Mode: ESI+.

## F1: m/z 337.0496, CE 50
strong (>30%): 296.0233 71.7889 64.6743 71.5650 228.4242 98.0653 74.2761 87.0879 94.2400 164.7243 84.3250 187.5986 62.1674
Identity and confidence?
Best ion formula, uncertain: C20H11ClN2Na+. Another ion of the same compound would help confirm this. Much of the strong signal is not assigned to this ion. RT = 9.7 min

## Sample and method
Acquired on: Thermo Orbitrap Exploris 240
Sample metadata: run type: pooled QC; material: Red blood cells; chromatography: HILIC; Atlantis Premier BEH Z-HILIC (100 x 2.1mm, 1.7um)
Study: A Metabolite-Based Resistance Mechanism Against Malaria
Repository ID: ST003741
